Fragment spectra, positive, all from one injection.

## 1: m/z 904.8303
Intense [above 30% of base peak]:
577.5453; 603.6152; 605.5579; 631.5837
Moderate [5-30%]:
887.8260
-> Ion formula C57H110NO6+; adduct and structure open. Retention 28.6 min.

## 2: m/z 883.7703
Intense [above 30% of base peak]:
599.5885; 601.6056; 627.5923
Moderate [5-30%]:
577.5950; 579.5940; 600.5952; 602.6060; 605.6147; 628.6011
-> Ion formula C55H104NaO6+; adduct and structure open. A better scan would help confirm this. Retention 28.8 min.

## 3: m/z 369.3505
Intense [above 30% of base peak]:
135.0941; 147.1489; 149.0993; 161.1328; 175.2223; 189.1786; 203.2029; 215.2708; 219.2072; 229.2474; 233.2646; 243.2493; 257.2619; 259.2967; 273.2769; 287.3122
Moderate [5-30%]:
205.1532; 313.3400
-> Ion formula C27H45+; adduct and structure open. A better scan would help confirm this. Some main peaks are unassigned, so the spectrum may be mixed. Retention 28.6 min.

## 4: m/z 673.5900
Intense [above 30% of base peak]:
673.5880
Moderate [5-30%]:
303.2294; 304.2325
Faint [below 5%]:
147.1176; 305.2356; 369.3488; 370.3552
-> Tentative composition C47H77O2+. A better scan would help confirm this. Retention 28.8 min.

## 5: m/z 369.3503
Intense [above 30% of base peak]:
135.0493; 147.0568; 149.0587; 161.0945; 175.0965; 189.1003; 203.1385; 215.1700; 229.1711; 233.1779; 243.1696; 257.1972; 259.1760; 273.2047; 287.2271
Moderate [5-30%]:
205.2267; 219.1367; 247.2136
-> Ion formula C27H45+; adduct and structure open. A better scan would help confirm this. Some main peaks are unassigned, so the spectrum may be mixed. Retention 28.3 min.

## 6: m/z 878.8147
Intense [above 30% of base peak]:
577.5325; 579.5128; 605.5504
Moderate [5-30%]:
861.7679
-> C55H108NO6+; most likely C55H104O6 as [M+NH4]+. No structure assigned. Retention 28.8 min.

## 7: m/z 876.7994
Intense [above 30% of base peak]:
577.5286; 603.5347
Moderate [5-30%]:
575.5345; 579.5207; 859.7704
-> Ion formula C55H106NO6+; adduct and structure open. Retention 28.4 min.

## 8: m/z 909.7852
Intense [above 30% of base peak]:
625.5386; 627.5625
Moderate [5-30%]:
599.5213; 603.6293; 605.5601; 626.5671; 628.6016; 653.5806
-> Ion formula C57H106NaO6+; adduct and structure open. A better scan would help confirm this. Retention 28.6 min.

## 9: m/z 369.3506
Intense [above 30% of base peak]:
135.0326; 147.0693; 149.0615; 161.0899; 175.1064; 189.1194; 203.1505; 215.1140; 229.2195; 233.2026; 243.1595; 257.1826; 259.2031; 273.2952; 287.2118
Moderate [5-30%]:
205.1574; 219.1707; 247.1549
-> Ion formula C27H45+; adduct and structure open. A better scan would help confirm this. Some main peaks are unassigned, so the spectrum may be mixed. Retention 28.8 min.

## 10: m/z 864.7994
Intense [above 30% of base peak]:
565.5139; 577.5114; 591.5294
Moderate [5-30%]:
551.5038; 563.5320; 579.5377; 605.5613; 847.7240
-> Tentative composition C54H106NO6+. A better scan would help confirm this. Retention 28.4 min.

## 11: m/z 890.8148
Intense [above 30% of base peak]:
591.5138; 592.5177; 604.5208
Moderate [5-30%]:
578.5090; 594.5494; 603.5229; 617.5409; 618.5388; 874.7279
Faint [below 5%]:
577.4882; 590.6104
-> Tentative composition C56H108NO6+. Some main peaks are unassigned, so the spectrum may be mixed. Retention 28.3 min.

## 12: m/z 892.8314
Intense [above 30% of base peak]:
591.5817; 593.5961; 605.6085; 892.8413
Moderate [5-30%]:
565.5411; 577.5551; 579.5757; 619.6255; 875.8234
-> Tentative composition C56H110NO6+. Retention 28.9 min.

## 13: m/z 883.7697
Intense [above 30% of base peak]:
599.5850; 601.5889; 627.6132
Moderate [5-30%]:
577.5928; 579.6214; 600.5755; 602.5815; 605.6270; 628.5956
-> Ion formula C55H104NaO6+; adduct and structure open. A better scan would help confirm this. Retention 28.6 min.

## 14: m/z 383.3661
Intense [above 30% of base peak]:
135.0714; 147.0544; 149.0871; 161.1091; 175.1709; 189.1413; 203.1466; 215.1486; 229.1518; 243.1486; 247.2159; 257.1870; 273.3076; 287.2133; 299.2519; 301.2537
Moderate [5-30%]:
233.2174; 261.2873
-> Ion formula C28H47+; adduct and structure open. A better scan would help confirm this. Some main peaks are unassigned, so the spectrum may be mixed. Retention 28.7 min.

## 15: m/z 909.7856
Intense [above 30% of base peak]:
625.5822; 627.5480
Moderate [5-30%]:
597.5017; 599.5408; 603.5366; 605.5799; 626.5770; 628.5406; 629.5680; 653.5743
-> Ion formula C57H106NaO6+; adduct and structure open. A better scan would help confirm this. Retention 28.8 min.

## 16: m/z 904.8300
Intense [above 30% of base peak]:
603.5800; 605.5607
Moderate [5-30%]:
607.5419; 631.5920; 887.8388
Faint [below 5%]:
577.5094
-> Tentative composition C57H110NO6+. A better scan would help confirm this. Retention 28.8 min.

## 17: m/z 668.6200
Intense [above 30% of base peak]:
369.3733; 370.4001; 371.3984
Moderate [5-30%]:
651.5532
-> Tentative composition C41H82NO5+. A better scan would help confirm this. Retention 28.6 min.

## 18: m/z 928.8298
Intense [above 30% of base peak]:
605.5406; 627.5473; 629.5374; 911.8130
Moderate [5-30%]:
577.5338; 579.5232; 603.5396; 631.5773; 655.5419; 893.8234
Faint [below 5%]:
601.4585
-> Ion formula C59H110NO6+; adduct and structure open. A better scan would help confirm this. Retention 28.4 min.

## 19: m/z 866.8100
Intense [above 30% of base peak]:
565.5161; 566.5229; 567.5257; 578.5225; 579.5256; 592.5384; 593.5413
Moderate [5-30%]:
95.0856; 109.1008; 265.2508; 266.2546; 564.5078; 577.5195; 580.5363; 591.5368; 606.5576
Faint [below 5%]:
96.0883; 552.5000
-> Tentative composition C54H106NO6+. The selected precursor is its M+2 isotope peak. Retention 28.3 min.

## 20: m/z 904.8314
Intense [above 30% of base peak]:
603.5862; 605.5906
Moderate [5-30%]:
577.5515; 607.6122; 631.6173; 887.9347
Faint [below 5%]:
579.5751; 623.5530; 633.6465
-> Tentative composition C57H110NO6+. Retention 28.9 min.

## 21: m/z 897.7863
Intense [above 30% of base peak]:
613.5401 [C37H73O6+]; 615.5570 [C37H75O6+]; 627.5379; 641.5751
Moderate [5-30%]:
587.5251 [C35H71O6+]; 591.5464 [C40H72NaO+]; 593.5811; 599.5021 [C37H68NaO4+]; 601.5620; 605.5886 [C40H77O3+]; 614.5694; 616.5399; 628.5549
Faint [below 5%]:
642.6382; 880.8068
-> C56H106NaO6+; most likely C56H106O6 as [M+Na]+. No structure assigned. A better scan would help confirm this. Retention 28.9 min.

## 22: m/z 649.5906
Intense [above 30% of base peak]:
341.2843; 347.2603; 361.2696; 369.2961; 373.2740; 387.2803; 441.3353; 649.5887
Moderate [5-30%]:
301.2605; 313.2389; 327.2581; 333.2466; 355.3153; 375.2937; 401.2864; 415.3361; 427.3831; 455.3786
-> Tentative composition C45H77O2+. A better scan would help confirm this. Some main peaks are unassigned, so the spectrum may be mixed. Retention 28.5 min.

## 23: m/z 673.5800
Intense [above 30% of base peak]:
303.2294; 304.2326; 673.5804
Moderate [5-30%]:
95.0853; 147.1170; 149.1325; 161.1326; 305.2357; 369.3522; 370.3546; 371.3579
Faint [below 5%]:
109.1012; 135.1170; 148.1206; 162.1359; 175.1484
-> Tentative composition C45H76NaO2+. The selected precursor is its M+2 isotope peak. Retention 28.6 min.

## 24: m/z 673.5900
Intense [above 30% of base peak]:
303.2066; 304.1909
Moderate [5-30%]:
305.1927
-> Tentative composition C47H77O2+. A better scan would help confirm this. Retention 28.8 min.

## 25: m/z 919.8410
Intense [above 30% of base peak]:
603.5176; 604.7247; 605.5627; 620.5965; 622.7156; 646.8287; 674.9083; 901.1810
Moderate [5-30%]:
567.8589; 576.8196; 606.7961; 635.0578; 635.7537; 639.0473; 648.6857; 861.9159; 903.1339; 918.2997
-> Tentative composition C57H111N2O6+. This ion alone may not settle the call. Retention 28.7 min.

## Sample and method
Organism: Homo sapiens
Instrument: LTQ Velos ETD
Clinical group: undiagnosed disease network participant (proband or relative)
Material: blood plasma
Method: LC-MS/MS lipidomics positive mode
Project: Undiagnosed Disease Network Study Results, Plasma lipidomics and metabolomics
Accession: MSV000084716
